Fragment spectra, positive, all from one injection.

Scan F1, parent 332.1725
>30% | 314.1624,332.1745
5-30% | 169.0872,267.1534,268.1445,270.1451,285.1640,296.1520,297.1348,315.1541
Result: Likely metal adduct ion. Confidence 0.55. Retention 5.2 min.

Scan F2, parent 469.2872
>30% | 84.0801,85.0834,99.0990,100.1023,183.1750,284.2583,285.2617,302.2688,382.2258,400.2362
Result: Unknown. Retention 5.2 min.

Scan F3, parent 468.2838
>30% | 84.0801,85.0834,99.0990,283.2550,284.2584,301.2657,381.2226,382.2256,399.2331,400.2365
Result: Unassigned. Retention 5.3 min.

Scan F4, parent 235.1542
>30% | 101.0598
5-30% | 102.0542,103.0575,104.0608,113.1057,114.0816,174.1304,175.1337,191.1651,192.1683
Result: Tentative composition C11H23O5+. Confidence 0.57. Retention 5.3 min.
Peak formulas, by exact mass: 101.0598 C5H9O2+; 175.1337 C9H19O3+; 191.1651 C10H23O3+

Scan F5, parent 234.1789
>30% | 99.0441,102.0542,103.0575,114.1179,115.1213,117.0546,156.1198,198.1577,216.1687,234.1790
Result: Mass differences fit H2O to 216.1687, 2 H2O to 198.1577. Retention 5.4 min.

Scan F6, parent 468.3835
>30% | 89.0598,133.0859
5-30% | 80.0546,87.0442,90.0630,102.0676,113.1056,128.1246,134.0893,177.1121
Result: Small ions: 133.0859 C6H13O3+, 89.0598 C4H9O2+, 87.0442 C4H7O2+. Retention 5.4 min.

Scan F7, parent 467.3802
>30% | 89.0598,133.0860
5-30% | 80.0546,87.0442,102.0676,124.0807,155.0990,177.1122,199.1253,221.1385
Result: Small ions: 133.0860 C6H13O3+, 89.0598 C4H9O2+, 87.0442 C4H7O2+. Retention 5.5 min.

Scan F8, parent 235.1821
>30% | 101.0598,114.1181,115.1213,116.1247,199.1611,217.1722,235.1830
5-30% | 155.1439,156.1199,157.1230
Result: Mass differences fit H2O to 217.1722, 2 H2O to 199.1611. Retention 5.5 min.

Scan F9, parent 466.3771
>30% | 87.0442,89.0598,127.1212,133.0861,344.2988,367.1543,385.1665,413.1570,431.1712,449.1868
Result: Small ions: 133.0861 C6H13O3+, 89.0598 C4H9O2+, 87.0442 C4H7O2+. Retention 5.5 min.

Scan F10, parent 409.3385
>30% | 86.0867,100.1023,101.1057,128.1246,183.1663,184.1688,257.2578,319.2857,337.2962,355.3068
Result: Mass differences fit 3 H2O to 355.3068. Retention 5.5 min.

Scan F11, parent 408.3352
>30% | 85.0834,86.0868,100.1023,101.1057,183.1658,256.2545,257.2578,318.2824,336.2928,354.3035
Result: Mass differences fit 3 H2O to 354.3035. Retention 5.5 min.

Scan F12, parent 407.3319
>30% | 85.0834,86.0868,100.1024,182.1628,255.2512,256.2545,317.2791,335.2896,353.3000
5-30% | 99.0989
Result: Mass differences fit 3 H2O to 353.3000. Retention 5.5 min.

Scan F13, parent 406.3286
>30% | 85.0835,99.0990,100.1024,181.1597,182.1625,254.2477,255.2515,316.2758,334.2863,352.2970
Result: Mass differences fit 3 H2O to 352.2970. Retention 5.5 min.

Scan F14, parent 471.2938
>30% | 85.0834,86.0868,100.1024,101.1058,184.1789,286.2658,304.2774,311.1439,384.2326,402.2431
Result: Ion formula C24H40N4NaO4+; adduct and structure open. This ion alone may not settle the call. Some main peaks are unassigned, so the spectrum may be mixed. Retention 5.5 min.

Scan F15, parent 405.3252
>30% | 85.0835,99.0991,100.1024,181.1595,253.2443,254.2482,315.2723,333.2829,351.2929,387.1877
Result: Mass differences fit 3 H2O to 351.2929. Retention 5.5 min.

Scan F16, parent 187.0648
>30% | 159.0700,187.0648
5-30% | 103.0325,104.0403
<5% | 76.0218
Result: Likely formula C6H10N4OS ([M+H]+, ion C6H11N4OS+). Confidence 0.72. Retention 5.6 min.
Peak formulas, by exact mass: 103.0325 C3H7N2S+; 159.0700 C5H11N4S+; 187.0648 C6H11N4OS+ (precursor)

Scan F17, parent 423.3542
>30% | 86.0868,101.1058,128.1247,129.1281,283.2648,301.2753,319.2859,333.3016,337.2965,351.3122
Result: Unknown. Retention 5.6 min.

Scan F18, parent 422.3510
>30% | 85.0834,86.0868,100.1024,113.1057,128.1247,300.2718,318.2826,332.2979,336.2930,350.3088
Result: Not annotated. Retention 5.7 min.

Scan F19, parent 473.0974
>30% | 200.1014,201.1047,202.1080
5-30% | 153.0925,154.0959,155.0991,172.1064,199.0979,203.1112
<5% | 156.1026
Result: Not annotated. Retention 5.7 min.

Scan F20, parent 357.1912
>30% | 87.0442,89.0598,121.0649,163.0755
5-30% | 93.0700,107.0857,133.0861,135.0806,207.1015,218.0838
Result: Tentative composition C18H29O7+. This ion alone may not settle the call. Confidence 0.73. Retention 5.9 min.
Peak formulas, by exact mass: 87.0442 C4H7O2+; 89.0598 C4H9O2+; 93.0700 C7H9+; 107.0857 C8H11+; 121.0649 C8H9O+; 133.0861 C6H13O3+; 135.0806 C9H11O+; 163.0755 C10H11O2+; 207.1015 C12H15O3+

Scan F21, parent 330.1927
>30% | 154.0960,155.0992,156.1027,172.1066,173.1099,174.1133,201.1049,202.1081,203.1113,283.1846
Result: No confident match or formula. Retention 5.9 min.

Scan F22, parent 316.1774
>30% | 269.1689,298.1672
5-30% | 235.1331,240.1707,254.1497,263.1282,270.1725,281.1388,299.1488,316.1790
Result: Likely metal adduct ion. Confidence 0.57. Retention 6.0 min.

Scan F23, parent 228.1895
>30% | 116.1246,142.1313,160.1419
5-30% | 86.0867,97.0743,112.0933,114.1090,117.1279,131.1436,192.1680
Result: Mass differences fit 2 H2O to 192.1680. Retention 6.0 min.

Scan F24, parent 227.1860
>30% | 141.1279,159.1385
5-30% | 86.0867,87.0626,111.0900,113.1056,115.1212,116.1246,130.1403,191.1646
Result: Mass differences fit 2 H2O to 191.1646. Retention 6.0 min.

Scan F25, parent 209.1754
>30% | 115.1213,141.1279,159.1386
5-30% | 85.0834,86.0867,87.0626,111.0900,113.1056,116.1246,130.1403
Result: No annotation. Retention 6.0 min.

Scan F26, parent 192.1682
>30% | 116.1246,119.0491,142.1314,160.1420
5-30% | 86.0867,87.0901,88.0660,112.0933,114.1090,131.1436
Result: Mass differences fit CH4O to 160.1420. Retention 6.0 min.

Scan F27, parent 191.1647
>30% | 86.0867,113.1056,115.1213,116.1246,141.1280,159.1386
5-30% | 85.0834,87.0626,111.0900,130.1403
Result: Mass differences fit CH4O to 159.1386. Retention 6.0 min.

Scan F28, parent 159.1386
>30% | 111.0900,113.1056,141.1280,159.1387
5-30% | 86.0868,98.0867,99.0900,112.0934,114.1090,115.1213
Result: Mass differences fit H2O to 141.1280. Small ions: 141.1280 C9H17O+. Retention 6.0 min.

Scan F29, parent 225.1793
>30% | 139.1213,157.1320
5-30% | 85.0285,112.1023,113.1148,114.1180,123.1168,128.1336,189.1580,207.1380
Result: Mass differences fit 2 H2O to 189.1580. Retention 6.0 min.

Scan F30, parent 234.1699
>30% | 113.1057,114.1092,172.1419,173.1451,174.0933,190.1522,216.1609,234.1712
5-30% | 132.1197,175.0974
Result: Tentative composition C11H24NO4+. Some main peaks are unassigned, so the spectrum may be mixed. Retention 6.1 min.

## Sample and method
Source given for the study: environmental samples
Mass spectrometer: Q Exactive
Study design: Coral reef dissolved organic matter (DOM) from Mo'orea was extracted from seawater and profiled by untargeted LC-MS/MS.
Method: Q Exactive LC-MS/MS, PPL extract
Material: seawater DOM (PPL extract)
Setting: coral reef, Mo'orea
Dataset: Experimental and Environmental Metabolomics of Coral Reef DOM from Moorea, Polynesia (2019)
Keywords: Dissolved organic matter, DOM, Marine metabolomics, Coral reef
